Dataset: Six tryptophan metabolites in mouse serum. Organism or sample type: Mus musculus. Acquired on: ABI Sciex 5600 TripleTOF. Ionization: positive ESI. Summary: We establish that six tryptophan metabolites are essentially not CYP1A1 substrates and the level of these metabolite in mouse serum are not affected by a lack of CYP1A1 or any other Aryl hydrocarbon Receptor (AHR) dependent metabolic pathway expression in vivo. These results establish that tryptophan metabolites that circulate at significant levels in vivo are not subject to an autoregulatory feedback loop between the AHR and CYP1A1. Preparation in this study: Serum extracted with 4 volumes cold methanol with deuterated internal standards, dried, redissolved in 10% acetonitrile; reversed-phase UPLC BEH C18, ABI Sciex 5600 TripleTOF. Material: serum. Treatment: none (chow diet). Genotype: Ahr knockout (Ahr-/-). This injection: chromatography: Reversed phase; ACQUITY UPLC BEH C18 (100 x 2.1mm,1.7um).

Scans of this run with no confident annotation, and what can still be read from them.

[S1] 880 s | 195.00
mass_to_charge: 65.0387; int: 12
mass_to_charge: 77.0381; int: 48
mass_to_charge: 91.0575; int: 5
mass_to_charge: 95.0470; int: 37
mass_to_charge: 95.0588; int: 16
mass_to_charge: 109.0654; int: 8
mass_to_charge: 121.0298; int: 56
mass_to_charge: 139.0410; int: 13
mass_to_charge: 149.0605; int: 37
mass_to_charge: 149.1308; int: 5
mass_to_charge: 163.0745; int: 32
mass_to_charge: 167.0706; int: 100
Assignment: Unknown.

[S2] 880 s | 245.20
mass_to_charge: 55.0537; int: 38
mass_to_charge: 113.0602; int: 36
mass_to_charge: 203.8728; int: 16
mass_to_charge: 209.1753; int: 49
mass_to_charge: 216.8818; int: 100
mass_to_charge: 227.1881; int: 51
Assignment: Likely inorganic or metal-containing ion. This scan alone may not settle the call. Confidence 0.78.

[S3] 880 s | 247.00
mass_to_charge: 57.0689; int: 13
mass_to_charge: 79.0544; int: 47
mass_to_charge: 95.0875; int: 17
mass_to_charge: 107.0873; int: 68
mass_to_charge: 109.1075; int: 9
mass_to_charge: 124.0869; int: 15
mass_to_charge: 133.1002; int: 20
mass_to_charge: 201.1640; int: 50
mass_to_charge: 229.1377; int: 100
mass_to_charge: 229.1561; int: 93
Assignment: Likely inorganic or metal-containing ion. This scan alone may not settle the call. Confidence 0.78.

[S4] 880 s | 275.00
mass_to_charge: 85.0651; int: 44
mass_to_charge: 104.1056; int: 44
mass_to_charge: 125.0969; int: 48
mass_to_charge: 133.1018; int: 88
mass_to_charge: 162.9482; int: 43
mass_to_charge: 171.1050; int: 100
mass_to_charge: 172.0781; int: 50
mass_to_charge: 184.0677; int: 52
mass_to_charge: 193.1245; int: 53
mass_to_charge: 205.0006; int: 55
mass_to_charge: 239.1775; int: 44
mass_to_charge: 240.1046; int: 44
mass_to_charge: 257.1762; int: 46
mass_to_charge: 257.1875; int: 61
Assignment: Not annotated.

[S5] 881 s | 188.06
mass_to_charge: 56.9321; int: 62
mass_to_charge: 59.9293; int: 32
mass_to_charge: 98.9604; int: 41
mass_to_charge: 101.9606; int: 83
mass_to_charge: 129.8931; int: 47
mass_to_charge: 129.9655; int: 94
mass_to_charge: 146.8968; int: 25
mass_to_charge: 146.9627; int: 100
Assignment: Likely inorganic or metal-containing ion. This scan alone may not settle the call. Confidence 0.78.

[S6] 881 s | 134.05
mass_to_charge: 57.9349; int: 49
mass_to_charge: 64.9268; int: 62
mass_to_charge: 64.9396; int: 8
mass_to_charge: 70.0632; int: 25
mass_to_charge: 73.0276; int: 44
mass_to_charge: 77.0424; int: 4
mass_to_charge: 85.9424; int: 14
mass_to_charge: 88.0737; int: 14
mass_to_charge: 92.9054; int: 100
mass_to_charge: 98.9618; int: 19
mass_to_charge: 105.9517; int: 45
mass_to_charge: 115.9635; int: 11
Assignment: Likely inorganic or metal-containing ion. Confidence 0.80.

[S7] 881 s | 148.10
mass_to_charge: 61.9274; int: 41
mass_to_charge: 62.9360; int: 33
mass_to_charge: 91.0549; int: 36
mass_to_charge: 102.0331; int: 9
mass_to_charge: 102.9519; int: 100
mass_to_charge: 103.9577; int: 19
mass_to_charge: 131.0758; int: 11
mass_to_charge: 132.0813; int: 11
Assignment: Likely inorganic or metal-containing ion. Confidence 0.80.

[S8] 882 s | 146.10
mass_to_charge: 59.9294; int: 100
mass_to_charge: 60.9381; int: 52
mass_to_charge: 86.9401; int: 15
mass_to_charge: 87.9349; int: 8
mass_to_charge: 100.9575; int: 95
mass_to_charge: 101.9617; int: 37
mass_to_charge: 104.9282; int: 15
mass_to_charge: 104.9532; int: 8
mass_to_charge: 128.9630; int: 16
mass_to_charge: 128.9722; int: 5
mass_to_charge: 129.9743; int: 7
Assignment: Likely inorganic or metal-containing ion. Confidence 0.80.

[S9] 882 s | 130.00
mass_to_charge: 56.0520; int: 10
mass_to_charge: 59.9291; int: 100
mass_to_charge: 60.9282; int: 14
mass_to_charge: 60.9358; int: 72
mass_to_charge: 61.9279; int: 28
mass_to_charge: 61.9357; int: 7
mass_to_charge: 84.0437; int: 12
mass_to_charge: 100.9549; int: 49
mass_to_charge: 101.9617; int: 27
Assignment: Likely inorganic or metal-containing ion. Confidence 0.80.

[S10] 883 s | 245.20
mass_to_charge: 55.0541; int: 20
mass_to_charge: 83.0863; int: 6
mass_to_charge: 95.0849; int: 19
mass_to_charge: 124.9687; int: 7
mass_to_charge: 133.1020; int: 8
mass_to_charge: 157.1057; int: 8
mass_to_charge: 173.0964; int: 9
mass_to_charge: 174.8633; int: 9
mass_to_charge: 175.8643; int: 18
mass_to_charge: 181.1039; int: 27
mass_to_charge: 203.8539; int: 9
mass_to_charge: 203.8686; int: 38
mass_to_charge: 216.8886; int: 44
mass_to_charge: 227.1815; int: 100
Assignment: Likely inorganic or metal-containing ion. This scan alone may not settle the call. Confidence 0.78.

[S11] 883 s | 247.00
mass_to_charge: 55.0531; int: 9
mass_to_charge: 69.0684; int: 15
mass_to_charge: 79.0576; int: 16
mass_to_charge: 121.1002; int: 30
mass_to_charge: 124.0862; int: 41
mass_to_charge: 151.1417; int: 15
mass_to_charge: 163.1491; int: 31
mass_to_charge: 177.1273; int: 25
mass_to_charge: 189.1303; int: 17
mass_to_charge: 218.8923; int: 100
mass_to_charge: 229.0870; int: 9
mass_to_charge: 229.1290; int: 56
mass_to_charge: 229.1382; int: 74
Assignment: Likely inorganic or metal-containing ion. This scan alone may not settle the call. Confidence 0.78.

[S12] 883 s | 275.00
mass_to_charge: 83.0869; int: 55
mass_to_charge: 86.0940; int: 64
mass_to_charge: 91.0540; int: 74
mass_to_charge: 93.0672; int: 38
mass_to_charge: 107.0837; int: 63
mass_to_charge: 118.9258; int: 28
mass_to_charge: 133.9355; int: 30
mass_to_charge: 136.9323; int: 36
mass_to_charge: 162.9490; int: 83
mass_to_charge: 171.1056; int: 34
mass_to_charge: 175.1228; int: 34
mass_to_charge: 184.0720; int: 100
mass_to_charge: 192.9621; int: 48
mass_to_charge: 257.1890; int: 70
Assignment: No confident match or formula.

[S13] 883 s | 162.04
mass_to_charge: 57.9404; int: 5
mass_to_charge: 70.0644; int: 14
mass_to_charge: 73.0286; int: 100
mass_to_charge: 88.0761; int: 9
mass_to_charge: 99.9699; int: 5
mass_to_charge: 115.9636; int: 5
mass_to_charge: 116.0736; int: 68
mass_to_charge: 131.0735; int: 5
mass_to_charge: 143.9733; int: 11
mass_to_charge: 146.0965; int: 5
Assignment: By mass alone: 73.0286 C3H5O2+.

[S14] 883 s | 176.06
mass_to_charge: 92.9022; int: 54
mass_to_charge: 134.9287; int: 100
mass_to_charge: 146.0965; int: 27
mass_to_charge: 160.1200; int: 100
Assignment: Likely inorganic or metal-containing ion. This scan alone may not settle the call. Confidence 0.78.

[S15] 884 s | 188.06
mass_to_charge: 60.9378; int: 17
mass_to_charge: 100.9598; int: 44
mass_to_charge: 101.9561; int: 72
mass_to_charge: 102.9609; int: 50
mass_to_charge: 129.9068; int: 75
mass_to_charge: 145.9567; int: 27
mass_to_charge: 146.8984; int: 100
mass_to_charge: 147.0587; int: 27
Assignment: Likely inorganic or metal-containing ion. Confidence 0.80.

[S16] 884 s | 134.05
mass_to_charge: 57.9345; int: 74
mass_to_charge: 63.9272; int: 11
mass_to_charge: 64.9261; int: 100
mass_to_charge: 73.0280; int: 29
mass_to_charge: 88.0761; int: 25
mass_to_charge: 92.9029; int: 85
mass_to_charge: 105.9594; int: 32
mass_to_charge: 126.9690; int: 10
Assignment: Likely inorganic or metal-containing ion. Confidence 0.80.

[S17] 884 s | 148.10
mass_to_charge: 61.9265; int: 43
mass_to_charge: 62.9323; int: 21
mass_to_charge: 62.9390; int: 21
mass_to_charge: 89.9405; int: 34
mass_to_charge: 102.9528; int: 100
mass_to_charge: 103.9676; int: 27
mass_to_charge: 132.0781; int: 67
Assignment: Likely inorganic or metal-containing ion. Confidence 0.80.

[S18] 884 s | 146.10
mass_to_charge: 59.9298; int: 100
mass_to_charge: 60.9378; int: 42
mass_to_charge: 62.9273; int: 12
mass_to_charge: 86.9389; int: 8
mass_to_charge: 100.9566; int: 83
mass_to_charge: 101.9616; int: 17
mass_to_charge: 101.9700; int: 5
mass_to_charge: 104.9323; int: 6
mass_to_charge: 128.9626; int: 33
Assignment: Likely inorganic or metal-containing ion. Confidence 0.80.

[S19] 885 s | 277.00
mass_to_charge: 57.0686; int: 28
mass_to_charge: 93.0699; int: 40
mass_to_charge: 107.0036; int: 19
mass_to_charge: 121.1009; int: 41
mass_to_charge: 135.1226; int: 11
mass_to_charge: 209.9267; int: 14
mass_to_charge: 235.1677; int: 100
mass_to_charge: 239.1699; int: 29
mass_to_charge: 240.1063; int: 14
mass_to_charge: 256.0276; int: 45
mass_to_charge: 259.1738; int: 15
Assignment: By mass alone: 93.0699 C7H9+.

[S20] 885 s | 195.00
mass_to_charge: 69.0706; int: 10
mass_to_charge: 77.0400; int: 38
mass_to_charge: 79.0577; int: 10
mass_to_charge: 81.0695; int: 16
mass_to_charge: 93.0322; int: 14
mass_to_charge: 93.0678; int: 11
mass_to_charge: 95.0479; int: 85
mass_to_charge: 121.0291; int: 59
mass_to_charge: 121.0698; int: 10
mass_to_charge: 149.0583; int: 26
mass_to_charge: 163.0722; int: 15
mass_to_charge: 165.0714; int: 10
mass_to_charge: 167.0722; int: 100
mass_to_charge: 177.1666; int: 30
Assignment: Unknown.

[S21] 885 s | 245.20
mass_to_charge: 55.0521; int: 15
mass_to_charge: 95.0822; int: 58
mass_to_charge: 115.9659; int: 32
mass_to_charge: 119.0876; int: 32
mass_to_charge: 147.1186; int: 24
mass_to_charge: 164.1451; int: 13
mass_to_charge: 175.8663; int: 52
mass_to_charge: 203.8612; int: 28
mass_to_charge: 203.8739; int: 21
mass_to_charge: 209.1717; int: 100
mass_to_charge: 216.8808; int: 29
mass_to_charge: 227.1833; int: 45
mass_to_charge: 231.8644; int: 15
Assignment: Likely inorganic or metal-containing ion. This scan alone may not settle the call. Confidence 0.78.

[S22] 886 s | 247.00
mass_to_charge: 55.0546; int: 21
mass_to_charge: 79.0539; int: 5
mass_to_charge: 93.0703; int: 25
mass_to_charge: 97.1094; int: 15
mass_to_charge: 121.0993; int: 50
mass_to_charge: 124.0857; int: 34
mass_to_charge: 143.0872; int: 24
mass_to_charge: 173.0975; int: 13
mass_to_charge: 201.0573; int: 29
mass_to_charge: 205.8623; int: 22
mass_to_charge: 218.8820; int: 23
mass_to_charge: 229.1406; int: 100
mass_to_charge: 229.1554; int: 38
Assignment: Likely inorganic or metal-containing ion. This scan alone may not settle the call. Confidence 0.78.

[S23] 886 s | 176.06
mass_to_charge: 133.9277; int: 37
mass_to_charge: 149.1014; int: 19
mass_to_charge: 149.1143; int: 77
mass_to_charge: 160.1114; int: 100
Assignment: Likely inorganic or metal-containing ion. This scan alone may not settle the call. Confidence 0.78.

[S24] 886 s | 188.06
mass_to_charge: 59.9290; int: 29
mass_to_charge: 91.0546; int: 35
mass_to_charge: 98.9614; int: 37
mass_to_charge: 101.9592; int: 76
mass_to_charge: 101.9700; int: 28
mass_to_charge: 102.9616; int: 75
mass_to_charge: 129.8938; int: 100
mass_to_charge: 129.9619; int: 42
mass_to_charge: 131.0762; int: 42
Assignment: Likely inorganic or metal-containing ion. This scan alone may not settle the call. Confidence 0.78.

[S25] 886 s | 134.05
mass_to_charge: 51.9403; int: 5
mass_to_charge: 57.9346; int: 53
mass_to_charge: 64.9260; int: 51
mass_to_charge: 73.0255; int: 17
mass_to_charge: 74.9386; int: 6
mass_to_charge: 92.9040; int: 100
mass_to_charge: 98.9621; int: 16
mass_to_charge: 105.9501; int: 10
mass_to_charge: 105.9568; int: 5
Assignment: Likely inorganic or metal-containing ion. Confidence 0.80.

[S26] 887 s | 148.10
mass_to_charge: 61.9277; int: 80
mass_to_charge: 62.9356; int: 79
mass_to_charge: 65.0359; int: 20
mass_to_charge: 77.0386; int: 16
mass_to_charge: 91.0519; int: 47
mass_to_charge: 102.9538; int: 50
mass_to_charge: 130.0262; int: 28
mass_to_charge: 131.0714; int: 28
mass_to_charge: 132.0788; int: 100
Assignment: Likely inorganic or metal-containing ion. This scan alone may not settle the call. Confidence 0.78.

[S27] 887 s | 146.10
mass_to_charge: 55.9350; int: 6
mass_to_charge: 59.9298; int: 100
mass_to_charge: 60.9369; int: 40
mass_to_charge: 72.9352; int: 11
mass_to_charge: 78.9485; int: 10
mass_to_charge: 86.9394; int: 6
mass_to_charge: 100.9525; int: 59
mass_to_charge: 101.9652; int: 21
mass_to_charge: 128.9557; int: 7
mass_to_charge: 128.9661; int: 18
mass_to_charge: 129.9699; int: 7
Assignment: Likely inorganic or metal-containing ion. Confidence 0.80.

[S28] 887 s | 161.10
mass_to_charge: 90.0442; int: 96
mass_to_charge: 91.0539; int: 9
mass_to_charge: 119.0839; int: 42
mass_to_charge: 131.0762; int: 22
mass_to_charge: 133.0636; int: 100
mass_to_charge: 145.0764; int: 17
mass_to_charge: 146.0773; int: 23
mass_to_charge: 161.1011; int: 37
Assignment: Unknown.

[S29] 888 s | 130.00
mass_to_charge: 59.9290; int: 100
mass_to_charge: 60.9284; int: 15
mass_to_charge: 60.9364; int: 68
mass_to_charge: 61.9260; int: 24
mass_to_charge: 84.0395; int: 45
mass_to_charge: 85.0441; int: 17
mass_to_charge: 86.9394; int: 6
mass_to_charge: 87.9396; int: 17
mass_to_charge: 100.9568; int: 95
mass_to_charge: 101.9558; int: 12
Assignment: Likely inorganic or metal-containing ion. Confidence 0.80.
